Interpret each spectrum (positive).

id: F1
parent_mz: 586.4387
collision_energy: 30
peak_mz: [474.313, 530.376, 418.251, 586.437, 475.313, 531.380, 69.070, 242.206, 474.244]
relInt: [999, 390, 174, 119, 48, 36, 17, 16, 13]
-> Likely formula C36H60NO3P ([M+H]+, ion C36H61NO3P+). This scan alone may not settle the call. Confidence 0.77. Observed at 10.9 min.
Peak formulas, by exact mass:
  474.313 = C28H45NO3P+
  530.376 = C32H53NO3P+
  586.437 = C36H61NO3P+ (precursor)
Ranked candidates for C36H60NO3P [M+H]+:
  CCCCN(CCCC)P(=O)(Oc1ccc(C(C)(C)C)cc1C(C)(C)C)Oc1ccc(C(C)(C)C)cc1C(C)(C)C (in silico), p=9%
  CC(C)(C)c1cc(C(C)(C)C)c(OP(N)(=O)Oc2c(C(C)(C)C)cc(C(C)(C)C)cc2C(C)(C)C)c(C(C)(C)C)c1 (in silico), p=3%
  something else, p=88%

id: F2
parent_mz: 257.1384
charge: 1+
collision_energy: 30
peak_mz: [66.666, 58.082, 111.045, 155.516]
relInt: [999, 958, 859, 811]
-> Ion formula probably C13H21O5+. This ion alone may not settle the call. Much of the strong signal is not assigned to this ion. Observed at 10.9 min.

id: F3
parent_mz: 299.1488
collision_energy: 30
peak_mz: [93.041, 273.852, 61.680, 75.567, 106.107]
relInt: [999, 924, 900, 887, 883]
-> Ion formula probably C15H23O6+. This ion alone may not settle the call. Much of the strong signal is not assigned to this ion. The spectrum may be mixed. Observed at 10.9 min.

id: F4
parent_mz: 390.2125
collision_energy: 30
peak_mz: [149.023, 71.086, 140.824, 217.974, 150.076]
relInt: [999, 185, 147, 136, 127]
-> Ion formula probably C18H32NO8+. This scan alone may not settle the call. Confidence 0.78. The spectrum may be mixed. Observed at 10.9 min.
Peak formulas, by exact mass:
  71.086 = C5H11+
  149.023 = C8H5O3+
  150.076 = C5H12NO4+

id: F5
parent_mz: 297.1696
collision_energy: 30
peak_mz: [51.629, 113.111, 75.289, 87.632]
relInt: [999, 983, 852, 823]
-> Ion formula probably C16H25O5+. This ion alone may not settle the call. Much of the strong signal is not assigned to this ion. The spectrum may be mixed. Observed at 10.9 min.

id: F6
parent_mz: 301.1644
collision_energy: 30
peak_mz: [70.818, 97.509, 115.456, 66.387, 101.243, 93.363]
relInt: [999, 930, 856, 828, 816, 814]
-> Ion formula probably C15H25O6+. This ion alone may not settle the call. Much of the strong signal is not assigned to this ion. Observed at 10.9 min.

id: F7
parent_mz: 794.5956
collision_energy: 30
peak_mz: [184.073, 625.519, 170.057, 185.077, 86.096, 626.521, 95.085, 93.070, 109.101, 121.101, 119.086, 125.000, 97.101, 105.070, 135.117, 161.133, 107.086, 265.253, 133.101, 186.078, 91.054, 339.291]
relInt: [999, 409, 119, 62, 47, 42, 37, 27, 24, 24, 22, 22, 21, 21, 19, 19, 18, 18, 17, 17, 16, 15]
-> Tentatively the lipid PC O-38:6 (C46H82NO7P, [M+H]+). The selected precursor is its M+2 isotope peak. Confidence 0.54. The spectrum may be mixed. Observed at 10.9 min.

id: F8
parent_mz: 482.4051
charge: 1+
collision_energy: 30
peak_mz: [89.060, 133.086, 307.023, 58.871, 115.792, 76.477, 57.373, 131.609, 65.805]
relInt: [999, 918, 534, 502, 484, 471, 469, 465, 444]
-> The ion is C25H56NO7+. This scan alone may not settle the call. Much of the strong signal is not assigned to this ion. Observed at 10.9 min.

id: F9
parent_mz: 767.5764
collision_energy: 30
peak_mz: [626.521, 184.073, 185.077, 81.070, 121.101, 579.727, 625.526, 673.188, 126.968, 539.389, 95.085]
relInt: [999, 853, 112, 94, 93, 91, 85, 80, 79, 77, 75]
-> Ion formula probably C44H81NO7P+. The selected precursor is its M+1 isotope peak. The spectrum may be mixed. Observed at 10.9 min.

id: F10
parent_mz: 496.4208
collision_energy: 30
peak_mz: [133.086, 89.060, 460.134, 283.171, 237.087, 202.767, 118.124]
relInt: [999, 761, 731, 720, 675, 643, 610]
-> Ion formula probably C26H58NO7+. Much of the strong signal is not assigned to this ion. Observed at 10.9 min.

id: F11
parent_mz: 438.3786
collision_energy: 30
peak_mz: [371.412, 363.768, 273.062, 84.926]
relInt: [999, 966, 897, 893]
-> Ion formula probably C23H52NO6+. This scan alone may not settle the call. Much of the strong signal is not assigned to this ion. Observed at 10.9 min.

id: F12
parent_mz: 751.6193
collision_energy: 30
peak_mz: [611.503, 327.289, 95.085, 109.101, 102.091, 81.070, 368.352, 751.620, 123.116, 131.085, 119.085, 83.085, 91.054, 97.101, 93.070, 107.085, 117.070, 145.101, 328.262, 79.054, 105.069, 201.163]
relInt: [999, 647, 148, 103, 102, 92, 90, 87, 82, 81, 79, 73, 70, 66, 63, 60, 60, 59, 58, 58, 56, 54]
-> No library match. Formula: undetermined. Fragments with one fitting formula: 145.101 C11H13+, 131.085 C10H11+, 123.116 C9H15+, 119.085 C9H11+, 117.070 C9H9+, 109.101 C8H13+, 107.085 C8H11+, 105.069 C8H9+, 102.091 C5H12NO+, 97.101 C7H13+, 95.085 C7H11+, 93.070 C7H9+, 91.054 C7H7+, 83.085 C6H11+, 81.070 C6H9+, 79.054 C6H7+. Observed at 11.0 min.

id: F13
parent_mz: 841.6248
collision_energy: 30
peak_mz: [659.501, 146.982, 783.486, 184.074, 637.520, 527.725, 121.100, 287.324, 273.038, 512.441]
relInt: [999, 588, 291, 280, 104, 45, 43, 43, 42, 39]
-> Ion formula probably C47H88N2O8P+. Observed at 10.9 min.

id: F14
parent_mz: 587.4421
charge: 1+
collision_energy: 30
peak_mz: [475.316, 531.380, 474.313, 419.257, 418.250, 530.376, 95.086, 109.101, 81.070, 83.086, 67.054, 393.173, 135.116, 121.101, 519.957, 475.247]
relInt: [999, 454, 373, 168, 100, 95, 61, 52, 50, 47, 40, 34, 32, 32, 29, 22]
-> Ion formula probably C36H61NO3P+. The selected precursor is its M+1 isotope peak. Observed at 11.0 min.

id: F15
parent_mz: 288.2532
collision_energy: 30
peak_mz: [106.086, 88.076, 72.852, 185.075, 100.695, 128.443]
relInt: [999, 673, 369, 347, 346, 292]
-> Tentatively Lauryl diethanolamide, CCCCCCCCCCCC(=O)N(CCO)CCO or a related isomer (C16H33NO3, [M+H]+). Confidence 0.53. The spectrum may be mixed. Observed at 10.9 min.
Peak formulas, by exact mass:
  88.076 = C4H10NO+
  106.086 = C4H12NO2+
Ranked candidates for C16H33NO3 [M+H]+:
  Lauryl diethanolamide, CCCCCCCCCCCC(=O)N(CCO)CCO, p=49%
  something else, p=51%

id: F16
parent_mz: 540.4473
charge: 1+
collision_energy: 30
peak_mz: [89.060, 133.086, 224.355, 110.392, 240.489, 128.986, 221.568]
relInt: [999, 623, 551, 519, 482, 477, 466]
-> Ion formula probably C28H62NO8+. This scan alone may not settle the call. Much of the strong signal is not assigned to this ion. The spectrum may be mixed. Observed at 11.0 min.

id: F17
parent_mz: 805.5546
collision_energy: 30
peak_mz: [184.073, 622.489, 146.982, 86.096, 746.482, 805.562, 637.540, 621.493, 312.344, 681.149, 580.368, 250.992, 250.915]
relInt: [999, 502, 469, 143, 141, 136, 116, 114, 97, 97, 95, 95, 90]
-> Ion formula probably C46H79NO8P+. The selected precursor is its M+1 isotope peak. Observed at 10.9 min.

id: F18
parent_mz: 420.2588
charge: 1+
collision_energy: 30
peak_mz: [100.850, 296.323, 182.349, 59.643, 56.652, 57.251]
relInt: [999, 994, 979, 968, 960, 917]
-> Ion formula probably C20H38NO8+. This ion alone may not settle the call. Much of the strong signal is not assigned to this ion. Observed at 10.9 min.

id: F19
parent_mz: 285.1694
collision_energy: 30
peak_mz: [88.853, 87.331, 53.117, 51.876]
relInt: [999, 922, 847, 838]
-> Ion formula probably C15H25O5+. This ion alone may not settle the call. Much of the strong signal is not assigned to this ion. Observed at 10.9 min.

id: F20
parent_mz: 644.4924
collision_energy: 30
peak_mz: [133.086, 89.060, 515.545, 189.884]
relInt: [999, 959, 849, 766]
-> Ion formula probably C32H70NO11+. This scan alone may not settle the call. Confidence 0.70. Observed at 11.0 min.
Peak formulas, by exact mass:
  89.060 = C4H9O2+
  133.086 = C6H13O3+
Ranked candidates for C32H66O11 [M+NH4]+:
  CCCCCCCCCCCCOCCOCCOCCOCCOCCOCCOCCOCCOCCOCCO, p=22%
  something else, p=78%

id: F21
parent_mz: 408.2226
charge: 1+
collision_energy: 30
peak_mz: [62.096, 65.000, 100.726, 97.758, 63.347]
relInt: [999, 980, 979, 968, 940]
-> Ion formula probably C18H34NO9+. This ion alone may not settle the call. Much of the strong signal is not assigned to this ion. The spectrum may be mixed. Observed at 11.0 min.

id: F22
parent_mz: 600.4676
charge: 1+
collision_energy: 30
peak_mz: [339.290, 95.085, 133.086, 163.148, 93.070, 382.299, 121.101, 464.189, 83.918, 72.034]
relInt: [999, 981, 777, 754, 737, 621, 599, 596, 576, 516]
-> Ion formula probably C30H66NO10+. Confidence 0.69. Observed at 10.9 min.
Peak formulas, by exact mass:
  93.070 = C7H9+
  95.085 = C7H11+
  121.101 = C9H13+
  133.086 = C6H13O3+
  163.148 = C12H19+

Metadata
Source: Caenorhabditis elegans
Mass spectrometer: Thermo Orbitrap ID-X Tribrid
Time: day 1 adult
Medium: NGM plates with OP50, 51 mM NaCl
Method: positive mode lipidomics, C18
Genotype: wild type
Material: whole worms (day 1 adults)
This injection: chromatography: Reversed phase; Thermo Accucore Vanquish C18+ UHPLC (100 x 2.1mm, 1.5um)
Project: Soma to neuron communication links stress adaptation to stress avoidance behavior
